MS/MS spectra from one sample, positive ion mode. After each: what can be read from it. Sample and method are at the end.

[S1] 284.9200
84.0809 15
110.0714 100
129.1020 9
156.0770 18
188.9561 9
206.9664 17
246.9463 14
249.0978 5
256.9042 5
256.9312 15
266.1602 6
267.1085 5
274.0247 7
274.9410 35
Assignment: Likely inorganic or metal-containing ion. This scan alone may not settle the call. Observed at 0.2 min.

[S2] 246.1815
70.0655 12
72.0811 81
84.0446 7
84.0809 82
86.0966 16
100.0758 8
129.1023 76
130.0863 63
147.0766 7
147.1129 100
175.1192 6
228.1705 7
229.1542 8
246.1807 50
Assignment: [M+H]+ of C11H23N3O3; a weak lead is Valyllysine, CC(C)C(N)C(=O)NC(CCCCN)C(=O)O or something close to it. Class: Carboxylic acids and derivatives. Observed at 0.2 min.
Candidates for C11H23N3O3 [M+H]+, with the chance of each: Valyllysine, CC(C)C(N)C(=O)NC(CCCCN)C(=O)O 60%; none of these 40%

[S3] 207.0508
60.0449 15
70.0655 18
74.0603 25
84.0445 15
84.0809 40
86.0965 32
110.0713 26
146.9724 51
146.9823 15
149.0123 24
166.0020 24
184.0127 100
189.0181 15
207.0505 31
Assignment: Low-mass fragments fit 110.0713 C5H8N3+, 84.0445 C4H6NO+, 60.0449 C2H6NO+. Often a marker: 110.0713 (histidine immonium); isomers are possible. Observed at 0.3 min.

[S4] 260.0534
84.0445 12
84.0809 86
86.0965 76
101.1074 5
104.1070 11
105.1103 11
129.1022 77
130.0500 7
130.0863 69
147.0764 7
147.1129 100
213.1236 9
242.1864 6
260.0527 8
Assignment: Low-mass fragments fit 130.0500 C5H8NO3+, 104.1070 C5H14NO+, 84.0445 C4H6NO+. Observed at 0.3 min.

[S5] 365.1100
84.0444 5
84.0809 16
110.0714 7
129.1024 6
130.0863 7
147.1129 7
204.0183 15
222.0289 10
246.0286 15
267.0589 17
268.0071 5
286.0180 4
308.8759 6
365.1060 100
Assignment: Low-mass fragments fit 147.1129 C6H15N2O2+, 130.0863 C6H12NO2+, 129.1024 C6H13N2O+, 110.0714 C5H8N3+, 84.0809 C5H10N+. Often a marker: 110.0714 (histidine immonium), 84.0809 (lysine or pipecolate immonium); isomers are possible. Observed at 0.3 min.

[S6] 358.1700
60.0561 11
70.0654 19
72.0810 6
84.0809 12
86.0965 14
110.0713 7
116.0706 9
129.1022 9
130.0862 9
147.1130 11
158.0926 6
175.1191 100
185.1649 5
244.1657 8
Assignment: Low-mass fragments fit 147.1130 C6H15N2O2+, 130.0862 C6H12NO2+, 86.0965 C5H12N+, 84.0809 C5H10N+, 70.0654 C4H8N+. Often a marker: 70.0654 (proline immonium); isomers are possible. Observed at 0.3 min.

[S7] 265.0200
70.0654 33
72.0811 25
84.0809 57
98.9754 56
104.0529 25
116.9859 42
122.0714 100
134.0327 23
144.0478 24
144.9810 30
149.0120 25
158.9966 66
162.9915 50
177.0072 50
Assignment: Probably not a sample metabolite as such: calcium adduct ion, CaC5H14O8Na+. This scan alone may not settle the call. Observed at 0.3 min.

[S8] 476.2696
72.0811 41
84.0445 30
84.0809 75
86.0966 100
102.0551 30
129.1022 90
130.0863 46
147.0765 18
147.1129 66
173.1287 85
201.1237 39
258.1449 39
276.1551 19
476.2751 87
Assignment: Low-mass fragments fit 173.1287 C8H17N2O2+, 147.1129 C6H15N2O2+, 129.1022 C6H13N2O+, 86.0966 C5H12N+, 84.0809 C5H10N+. Often a marker: 86.0966 (leucine or isoleucine immonium), 84.0809 (lysine or pipecolate immonium); isomers are possible. Observed at 0.3 min.

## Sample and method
Organism: Mus musculus
Instrument: Q Exactive
Study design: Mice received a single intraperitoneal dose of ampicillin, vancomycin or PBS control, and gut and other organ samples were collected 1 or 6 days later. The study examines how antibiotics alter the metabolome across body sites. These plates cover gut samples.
Extract: methanol-water (1:1)
Method: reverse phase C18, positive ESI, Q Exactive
Project: ABX 3D Mouse Plates 1-16
Repository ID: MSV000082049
